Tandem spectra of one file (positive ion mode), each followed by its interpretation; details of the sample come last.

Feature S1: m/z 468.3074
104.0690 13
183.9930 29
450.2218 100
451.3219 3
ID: Best ion formula, uncertain: C22H47NO7P+. A better scan would help confirm this. Some main peaks are unassigned, so the spectrum may be mixed. Retention time: 380 s.

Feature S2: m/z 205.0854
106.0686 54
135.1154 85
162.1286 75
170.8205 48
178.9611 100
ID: Best ion formula, uncertain: C12H13O3+. A better scan would help confirm this. Retention time: 393 s.

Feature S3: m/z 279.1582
95.0854 3
104.1068 6
112.9910 3
149.0233 100 C8H5O3+
184.0735 10 C9H12O4+•
224.1055 2
236.9832 2
240.1002 7
241.1037 2
262.1803 3
ID: [M+H]+ of C16H22O4; a weak lead is Dibutyl phthalate, CCCCOC(=O)c1ccccc1C(=O)OCCCC or something close to it. Likely class: Benzene and substituted derivatives. Retention time: 408 s.
Possible structures for C16H22O4 [M+H]+ (probability): Dibutyl phthalate, CCCCOC(=O)c1ccccc1C(=O)OCCCC 0.50; Diisobutyl phthalate, CC(C)COC(=O)c1ccccc1C(=O)OCC(C)C 0.07; MEHP, CCCCC(CC)COC(=O)c1ccccc1C(=O)O 0.05; something else 0.38

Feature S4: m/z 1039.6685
104.1068 57 C5H14NO+
124.9999 3
184.0733 100 C5H15NO4P+
185.0770 4
258.1102 4
337.2739 3
502.3294 17
503.3330 4
520.3400 86
521.3431 20
ID: Best ion formula, uncertain: C52H101N2O14P2+. Likely class: Glycerophospholipids. Retention time: 410 s.

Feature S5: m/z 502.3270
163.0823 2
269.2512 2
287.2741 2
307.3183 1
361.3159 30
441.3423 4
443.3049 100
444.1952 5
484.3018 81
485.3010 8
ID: Best ion formula, uncertain: C26H49NO6P+. A better scan would help confirm this. Retention time: 412 s.

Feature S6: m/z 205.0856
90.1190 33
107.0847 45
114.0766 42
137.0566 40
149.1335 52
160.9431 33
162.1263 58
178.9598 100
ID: Best ion formula, uncertain: C12H13O3+. A better scan would help confirm this. Retention time: 423 s.

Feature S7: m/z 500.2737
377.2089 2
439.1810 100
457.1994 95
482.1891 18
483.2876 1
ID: Composition C23H44NNaO7P+; not identified further. A better scan would help confirm this. Some main peaks are unassigned, so the spectrum may be mixed. Retention time: 425 s.

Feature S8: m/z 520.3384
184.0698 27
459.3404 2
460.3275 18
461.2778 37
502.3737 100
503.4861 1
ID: Best ion formula, uncertain: C26H51NO7P+. A better scan would help confirm this. Some main peaks are unassigned, so the spectrum may be mixed. Retention time: 432 s.

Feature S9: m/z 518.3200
104.1069 2
146.9819 65 C2H5NaO4P+
313.2740 41 C19H37O3+
314.2774 4
335.2560 2
459.2484 100 C21H41NaO7P+ loss of C3H9N
460.2512 11
518.3217 35 C24H50NNaO7P+ (precursor)
ID: A weak lead: LPC 16:0, C24H50NO7P, [M+Na]+. Retention time: 432 s.

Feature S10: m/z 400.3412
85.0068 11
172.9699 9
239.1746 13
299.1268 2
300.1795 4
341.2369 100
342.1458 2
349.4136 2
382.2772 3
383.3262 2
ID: Composition C23H46NO4+; not identified further. A better scan would help confirm this. Some main peaks are unassigned, so the spectrum may be mixed. Retention time: 437 s.

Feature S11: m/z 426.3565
157.0656 7 C11H9O+
241.1646 8
247.2747 16
255.1909 16
265.2830 29
269.2153 21
283.2146 24
297.2268 22
311.2429 19
367.3194 100 C23H43O3+ loss of C2H5NO
ID: Best ion formula, uncertain: C25H48NO4+. Retention time: 447 s.

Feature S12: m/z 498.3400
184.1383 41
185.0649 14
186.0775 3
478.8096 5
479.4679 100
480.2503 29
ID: Best ion formula, uncertain: C27H48NO7+. A better scan would help confirm this. Some main peaks are unassigned, so the spectrum may be mixed. Retention time: 448 s.

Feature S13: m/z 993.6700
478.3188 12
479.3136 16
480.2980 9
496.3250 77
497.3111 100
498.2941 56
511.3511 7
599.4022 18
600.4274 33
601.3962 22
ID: Best ion formula, uncertain: C48H101N2O14P2+. What was isolated is the M+2 isotope of that ion. Retention time: 452 s.

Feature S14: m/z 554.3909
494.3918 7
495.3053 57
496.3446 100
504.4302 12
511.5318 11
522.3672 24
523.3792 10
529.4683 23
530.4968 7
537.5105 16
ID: Best ion formula, uncertain: C26H57N3O7P+. A better scan would help confirm this. Retention time: 462 s.

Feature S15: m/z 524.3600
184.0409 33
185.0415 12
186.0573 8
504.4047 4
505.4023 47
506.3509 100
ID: Best ion formula, uncertain: C26H53NO7P+. What was isolated is the M+2 isotope of that ion. Retention time: 463 s.

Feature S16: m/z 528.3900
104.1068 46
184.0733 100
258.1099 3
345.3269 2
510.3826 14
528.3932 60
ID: Losses from the precursor: H2O to 510.3826. By mass alone: 104.1068 C5H14NO+. No confident formula. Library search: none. Retention time: 464 s.

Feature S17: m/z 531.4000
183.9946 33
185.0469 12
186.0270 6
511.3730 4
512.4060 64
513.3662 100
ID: Best ion formula, uncertain: C33H55O5+. A better scan would help confirm this. Some main peaks are unassigned, so the spectrum may be mixed. Retention time: 466 s.

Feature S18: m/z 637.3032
147.1171 2
337.0241 8
393.0866 18 C15H23O8P2+
394.0901 2
469.1183 5 C21H27O8P2+
525.1808 40 C25H35O8P2+
526.1843 6
581.2430 100 C29H43O8P2+ loss of C4H8
582.2473 18
637.3059 13 C33H51O8P2+ (precursor)
ID: Best ion formula, uncertain: C33H51O8P2+. Retention time: 467 s.
Possible structures for C33H50O8P2 [M+H]+ (probability): CC(C)(C)c1ccc(OP2(=O)OCC3(CO2)COP(=O)(Oc2ccc(C(C)(C)C)cc2C(C)(C)C)OC3)c(C(C)(C)C)c1 0.47; something else 0.53

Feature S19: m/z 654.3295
332.9412 3
337.0206 4
369.1802 5 C19H30O5P+
393.0859 10 C15H23O8P2+
469.0916 4
525.1821 25 C25H35O8P2+
581.2423 100 C29H43O8P2+ loss of C4H11N
598.2709 9 C29H46NO8P2+ loss of C4H8
637.3048 38 C33H51O8P2+ loss of NH3
654.3332 11 C33H54NO8P2+ (precursor)
ID: Best ion formula, uncertain: C33H54NO8P2+. Retention time: 468 s.
Possible structures for C33H50O8P2 [M+NH4]+ (probability): CC(C)(C)c1ccc(OP2(=O)OCC3(CO2)COP(=O)(Oc2ccc(C(C)(C)C)cc2C(C)(C)C)OC3)c(C(C)(C)C)c1 0.33; something else 0.67

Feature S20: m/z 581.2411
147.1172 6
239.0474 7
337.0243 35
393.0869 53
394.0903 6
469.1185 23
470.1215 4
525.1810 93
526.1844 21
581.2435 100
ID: Losses from the precursor: C4H8 to 525.1810. By mass alone: 147.1172 C11H15+. No confident formula. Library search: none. Retention time: 470 s.

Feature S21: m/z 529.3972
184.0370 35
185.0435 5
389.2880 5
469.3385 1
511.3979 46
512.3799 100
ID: Best ion formula, uncertain: C32H53N2O4+. A better scan would help confirm this. Some main peaks are unassigned, so the spectrum may be mixed. Retention time: 471 s.

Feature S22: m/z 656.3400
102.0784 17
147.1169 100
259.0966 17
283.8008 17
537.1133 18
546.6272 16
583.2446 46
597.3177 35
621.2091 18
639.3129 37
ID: Losses from the precursor: NH3 to 639.3129. By mass alone: 147.1169 C11H15+. No confident formula. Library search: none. Retention time: 473 s.

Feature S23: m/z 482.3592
104.1068 100 C5H14NO+
124.9999 4 C2H6O4P+
184.0734 24 C5H15NO4P+
464.3498 1
482.3601 71 C24H53NO6P+ (precursor)
ID: Probably LPC O-16:0, C24H52NO6P, as [M+H]+. Retention time: 490 s.

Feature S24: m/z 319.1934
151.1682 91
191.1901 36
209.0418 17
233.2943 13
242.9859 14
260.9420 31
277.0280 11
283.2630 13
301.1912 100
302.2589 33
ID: Best ion formula, uncertain: C15H28NO6+. What was isolated is the M+1 isotope of that ion. Retention time: 500 s.

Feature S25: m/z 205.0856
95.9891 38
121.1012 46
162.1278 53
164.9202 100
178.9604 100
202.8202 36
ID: Best ion formula, uncertain: C12H13O3+. A better scan would help confirm this. Retention time: 508 s.

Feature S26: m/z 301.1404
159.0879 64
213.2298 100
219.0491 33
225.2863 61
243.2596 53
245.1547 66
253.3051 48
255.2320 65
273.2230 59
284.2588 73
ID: Best ion formula, uncertain: C16H22NaO4+. A better scan would help confirm this. Some main peaks are unassigned, so the spectrum may be mixed. Retention time: 512 s.

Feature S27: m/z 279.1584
95.0852 16 C7H11+
109.1010 11 C8H13+
123.1168 11 C9H15+
137.1325 12 C10H17+
149.0233 100 C8H5O3+
151.1481 6 C11H19+
173.1328 5 C13H17+
209.1534 5 C13H21O2+ loss of C3H2O2
261.2209 10
262.1805 8
ID: C16H23O4+; most likely C16H22O4 as [M+H]+. No structure assigned. Likely class: Benzene and substituted derivatives. Retention time: 515 s.
Possible structures for C16H22O4 [M+H]+ (probability): Dibutyl phthalate, CCCCOC(=O)c1ccccc1C(=O)OCCCC 0.30; Diisobutyl phthalate, CC(C)COC(=O)c1ccccc1C(=O)OCC(C)C 0.10; MEHP, CCCCC(CC)COC(=O)c1ccccc1C(=O)O 0.04; something else 0.56

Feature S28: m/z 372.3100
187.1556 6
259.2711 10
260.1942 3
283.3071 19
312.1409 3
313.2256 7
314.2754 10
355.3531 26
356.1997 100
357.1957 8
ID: Best ion formula, uncertain: C21H42NO4+. Some main peaks are unassigned, so the spectrum may be mixed. Retention time: 520 s.

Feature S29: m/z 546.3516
104.1068 3
146.9818 97 C2H5NaO4P+
285.2787 2
341.3050 69 C21H41O3+
363.2873 3
487.2791 100 C23H45NaO7P+ loss of C3H9N
546.3533 21 C26H54NNaO7P+ (precursor)
ID: Probably LPC 18:0, C26H54NO7P, as [M+Na]+. Retention time: 521 s.

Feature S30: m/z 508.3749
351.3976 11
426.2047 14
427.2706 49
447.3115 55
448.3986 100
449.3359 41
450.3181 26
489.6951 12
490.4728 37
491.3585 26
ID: Best ion formula, uncertain: C26H55NO6P+. Retention time: 526 s.

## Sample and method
Acquired on: LTQ Velos ETD
Study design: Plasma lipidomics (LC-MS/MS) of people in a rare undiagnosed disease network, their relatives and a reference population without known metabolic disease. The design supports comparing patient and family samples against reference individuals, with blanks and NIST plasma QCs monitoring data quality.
Run type: pooled QC
Method: LC-MS/MS lipidomics positive mode
Project: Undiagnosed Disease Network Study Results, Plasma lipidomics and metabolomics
